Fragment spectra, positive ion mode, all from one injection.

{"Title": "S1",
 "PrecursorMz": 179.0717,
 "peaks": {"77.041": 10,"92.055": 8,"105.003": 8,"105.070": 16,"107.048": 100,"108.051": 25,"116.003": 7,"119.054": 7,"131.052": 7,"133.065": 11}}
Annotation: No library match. No confident formula. Precursor loses CH2O2 to 133.065. Low-mass fragments fit 105.070 C8H9+. Retention 315 s.

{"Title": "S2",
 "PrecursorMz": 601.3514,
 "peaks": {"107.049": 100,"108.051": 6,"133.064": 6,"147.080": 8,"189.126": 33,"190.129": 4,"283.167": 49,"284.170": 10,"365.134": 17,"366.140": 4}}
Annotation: Best ion formula, uncertain: C38H49O6+. Confidence 0.80. Retention 315 s.
Annotated peaks: 283.167: C19H23O2+; 189.126: C13H17O+; 147.080: C10H11O+; 133.064: C9H9O+; 107.049: C7H7O+

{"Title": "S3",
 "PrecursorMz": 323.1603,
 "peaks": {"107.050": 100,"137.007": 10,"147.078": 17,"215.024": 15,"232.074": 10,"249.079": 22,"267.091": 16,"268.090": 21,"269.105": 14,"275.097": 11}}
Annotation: Best ion formula, uncertain: C19H24NaO3+. Another ion of the same compound would help confirm this. Some main peaks are unassigned, so the spectrum may be mixed. Retention 316 s.

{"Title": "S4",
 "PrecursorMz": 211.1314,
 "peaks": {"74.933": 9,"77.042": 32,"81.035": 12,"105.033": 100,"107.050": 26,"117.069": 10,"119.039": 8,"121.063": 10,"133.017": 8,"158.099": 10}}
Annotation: Composition C12H19O3+; not identified further. This scan alone may not settle the call. Confidence 0.94. Retention 319 s.
Annotated peaks: 121.063: C8H9O+; 117.069: C9H9+; 105.033: C7H5O+

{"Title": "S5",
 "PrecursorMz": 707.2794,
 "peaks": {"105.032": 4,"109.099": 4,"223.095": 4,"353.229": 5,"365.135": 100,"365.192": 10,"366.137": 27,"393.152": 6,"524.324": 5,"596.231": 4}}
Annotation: Tentatively Di(propylene glycol) dibenzoate, CC(COCC(C)OC(=O)c1ccccc1)OC(=O)c1ccccc1 or a related isomer (C20H22O5, [2M+Na]+). Another ion of the same compound would help confirm this. Confidence 0.51. Retention 325 s.
Annotated peaks: 365.192: C18H30NaO6+; 365.135: C20H22NaO5+; 223.095: C12H15O4+

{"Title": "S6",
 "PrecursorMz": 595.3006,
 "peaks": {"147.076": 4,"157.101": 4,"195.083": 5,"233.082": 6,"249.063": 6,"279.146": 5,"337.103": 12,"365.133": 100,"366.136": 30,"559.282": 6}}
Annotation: Best ion formula, uncertain: C38H43O6+. This scan alone may not settle the call. Some main peaks are unassigned, so the spectrum may be mixed. Retention 397 s.

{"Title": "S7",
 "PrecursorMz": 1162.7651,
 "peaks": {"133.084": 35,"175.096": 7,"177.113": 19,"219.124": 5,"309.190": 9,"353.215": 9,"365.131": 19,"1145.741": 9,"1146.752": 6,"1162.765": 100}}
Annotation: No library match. No confident formula. Precursor loses NH3 to 1145.741. Retention 423 s.

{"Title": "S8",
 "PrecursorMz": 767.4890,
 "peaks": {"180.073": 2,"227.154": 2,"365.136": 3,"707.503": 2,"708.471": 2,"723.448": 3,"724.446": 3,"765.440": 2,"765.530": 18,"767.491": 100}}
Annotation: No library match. No confident formula. Retention 461 s.

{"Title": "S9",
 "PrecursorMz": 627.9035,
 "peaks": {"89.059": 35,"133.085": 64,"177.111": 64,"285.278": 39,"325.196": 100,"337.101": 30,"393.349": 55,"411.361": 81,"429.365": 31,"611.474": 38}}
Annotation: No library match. No confident formula. Low-mass fragments fit 89.059 C4H9O2+. Retention 498 s.

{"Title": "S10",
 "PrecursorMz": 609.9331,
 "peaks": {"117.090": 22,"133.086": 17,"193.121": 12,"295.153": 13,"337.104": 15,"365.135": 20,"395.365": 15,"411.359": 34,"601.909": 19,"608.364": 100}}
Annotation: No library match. No confident formula. Low-mass fragments fit 133.086 C6H13O3+. Retention 498 s.

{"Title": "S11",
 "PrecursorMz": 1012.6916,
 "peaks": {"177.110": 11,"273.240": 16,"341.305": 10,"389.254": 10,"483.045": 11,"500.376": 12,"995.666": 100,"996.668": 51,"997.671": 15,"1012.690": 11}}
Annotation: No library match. No confident formula. Precursor loses NH3 to 995.666. Retention 501 s.

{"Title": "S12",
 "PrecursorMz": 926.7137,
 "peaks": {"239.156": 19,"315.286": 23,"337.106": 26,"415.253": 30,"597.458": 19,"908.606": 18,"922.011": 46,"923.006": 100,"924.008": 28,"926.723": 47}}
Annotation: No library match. No confident formula. Retention 529 s.

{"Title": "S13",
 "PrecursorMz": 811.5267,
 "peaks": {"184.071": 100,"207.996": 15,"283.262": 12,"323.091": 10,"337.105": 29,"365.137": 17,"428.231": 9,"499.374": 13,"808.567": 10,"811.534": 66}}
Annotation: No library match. No confident formula. Retention 547 s.

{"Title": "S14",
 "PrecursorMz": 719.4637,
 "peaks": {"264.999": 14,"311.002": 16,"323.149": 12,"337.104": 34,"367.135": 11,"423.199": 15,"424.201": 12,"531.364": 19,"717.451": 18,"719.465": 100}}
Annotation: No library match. No confident formula. Retention 575 s.

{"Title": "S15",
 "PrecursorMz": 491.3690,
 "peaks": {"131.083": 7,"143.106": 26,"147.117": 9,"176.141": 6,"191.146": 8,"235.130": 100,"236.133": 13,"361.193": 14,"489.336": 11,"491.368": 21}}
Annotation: Best ion formula, uncertain: C28H52NaO5+. Confidence 0.58. Retention 582 s.
Annotated peaks: 491.368: C28H52NaO5+ (precursor); 235.130: C12H20NaO3+; 147.117: C11H15+; 143.106: C8H15O2+

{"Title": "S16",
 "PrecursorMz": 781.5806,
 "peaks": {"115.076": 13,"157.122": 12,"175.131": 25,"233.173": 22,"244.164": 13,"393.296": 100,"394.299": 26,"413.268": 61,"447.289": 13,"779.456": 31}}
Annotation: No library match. No confident formula. Low-mass fragments fit 157.122 C9H17O2+. Retention 584 s.

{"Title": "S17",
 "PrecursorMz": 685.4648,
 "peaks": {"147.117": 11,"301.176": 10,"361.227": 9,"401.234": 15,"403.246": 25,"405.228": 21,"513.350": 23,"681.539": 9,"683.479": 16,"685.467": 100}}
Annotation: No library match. No confident formula. Retention 608 s.

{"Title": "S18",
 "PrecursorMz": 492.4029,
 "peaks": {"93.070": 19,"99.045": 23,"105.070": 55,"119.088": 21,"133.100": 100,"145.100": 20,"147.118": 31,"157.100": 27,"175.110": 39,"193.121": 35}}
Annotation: Best ion formula, uncertain: C30H54NO4+. Confidence 0.88. Retention 614 s.
Annotated peaks: 193.121: C12H17O2+; 157.100: C12H13+; 145.100: C11H13+; 133.100: C10H13+; 105.070: C8H9+; 93.070: C7H9+

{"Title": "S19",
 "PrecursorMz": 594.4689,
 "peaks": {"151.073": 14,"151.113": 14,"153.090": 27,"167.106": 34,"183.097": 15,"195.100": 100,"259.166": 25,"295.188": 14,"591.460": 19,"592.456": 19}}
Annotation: Best ion formula, uncertain: C35H64NO6+. This scan alone may not settle the call. Confidence 0.78. Retention 615 s.
Annotated peaks: 195.100: C11H15O3+; 167.106: C10H15O2+; 153.090: C9H13O2+

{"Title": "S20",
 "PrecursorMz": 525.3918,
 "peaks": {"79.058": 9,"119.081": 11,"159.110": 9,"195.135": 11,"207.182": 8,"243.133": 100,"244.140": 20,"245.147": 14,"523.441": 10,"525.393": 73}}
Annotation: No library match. No confident formula. Low-mass fragments fit 119.081 C4H11N2O2+. Retention 619 s.

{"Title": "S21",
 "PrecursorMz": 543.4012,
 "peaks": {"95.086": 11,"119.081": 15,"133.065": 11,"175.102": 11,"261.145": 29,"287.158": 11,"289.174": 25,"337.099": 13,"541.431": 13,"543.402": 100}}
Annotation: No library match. No confident formula. Low-mass fragments fit 119.081 C4H11N2O2+. Retention 619 s.

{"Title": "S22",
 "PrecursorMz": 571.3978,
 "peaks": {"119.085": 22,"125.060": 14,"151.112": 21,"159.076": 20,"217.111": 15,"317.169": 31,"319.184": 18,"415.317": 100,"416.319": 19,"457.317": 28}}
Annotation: Best ion formula, uncertain: C33H56NaO6+. This scan alone may not settle the call. Retention 627 s.

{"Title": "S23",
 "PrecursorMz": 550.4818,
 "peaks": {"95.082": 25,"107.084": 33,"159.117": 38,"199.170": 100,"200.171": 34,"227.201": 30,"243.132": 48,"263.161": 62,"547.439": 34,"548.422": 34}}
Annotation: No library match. No confident formula. Low-mass fragments fit 159.117 C12H15+. Retention 653 s.

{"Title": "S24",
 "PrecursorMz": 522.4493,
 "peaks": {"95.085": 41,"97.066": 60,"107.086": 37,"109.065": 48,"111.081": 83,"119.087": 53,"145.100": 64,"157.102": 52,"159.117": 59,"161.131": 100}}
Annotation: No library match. No confident formula. Low-mass fragments fit 161.131 C12H17+, 159.117 C12H15+, 145.100 C11H13+, 109.065 C7H9O+, 107.086 C8H11+, 95.085 C7H11+. Retention 653 s.

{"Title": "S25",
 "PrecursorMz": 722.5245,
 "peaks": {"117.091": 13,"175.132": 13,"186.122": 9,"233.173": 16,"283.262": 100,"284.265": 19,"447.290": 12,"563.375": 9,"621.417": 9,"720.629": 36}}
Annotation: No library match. No confident formula. Low-mass fragments fit 117.091 C6H13O2+. Retention 658 s.

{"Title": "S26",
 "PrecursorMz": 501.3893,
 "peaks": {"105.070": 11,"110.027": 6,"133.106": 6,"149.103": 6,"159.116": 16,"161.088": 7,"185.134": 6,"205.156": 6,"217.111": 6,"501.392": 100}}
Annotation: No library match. No confident formula. Low-mass fragments fit 159.116 C12H15+, 105.070 C8H9+. Retention 658 s.

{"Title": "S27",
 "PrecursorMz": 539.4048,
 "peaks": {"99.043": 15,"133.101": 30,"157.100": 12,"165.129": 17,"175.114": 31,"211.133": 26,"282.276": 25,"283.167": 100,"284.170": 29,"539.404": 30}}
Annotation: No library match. No confident formula. Low-mass fragments fit 157.100 C12H13+, 133.101 C10H13+. Retention 660 s.

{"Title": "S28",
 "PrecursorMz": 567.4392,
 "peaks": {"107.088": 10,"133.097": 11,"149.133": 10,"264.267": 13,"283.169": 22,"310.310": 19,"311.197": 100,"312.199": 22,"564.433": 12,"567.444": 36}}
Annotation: Best ion formula, uncertain: C37H59O4+. Another ion of the same compound would help confirm this. Some main peaks are unassigned, so the spectrum may be mixed. Retention 666 s.

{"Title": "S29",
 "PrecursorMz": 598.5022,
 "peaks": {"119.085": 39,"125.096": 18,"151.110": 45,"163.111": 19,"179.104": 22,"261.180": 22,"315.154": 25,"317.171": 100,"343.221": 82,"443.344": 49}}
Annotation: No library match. No confident formula. Low-mass fragments fit 125.096 C8H13O+, 119.085 C9H11+. Retention 668 s.

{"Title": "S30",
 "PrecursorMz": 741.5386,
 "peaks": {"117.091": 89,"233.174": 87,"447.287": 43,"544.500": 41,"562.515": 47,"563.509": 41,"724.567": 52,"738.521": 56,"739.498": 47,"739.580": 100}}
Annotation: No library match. No confident formula. Low-mass fragments fit 117.091 C6H13O2+. Retention 670 s.

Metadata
Organism or sample type: Homo sapiens
Instrument: maXis
Study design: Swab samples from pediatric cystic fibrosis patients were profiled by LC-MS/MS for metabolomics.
Method: maXis LC-MS/MS
Clinical group: pediatric cystic fibrosis
Title: Pediatric CF samples
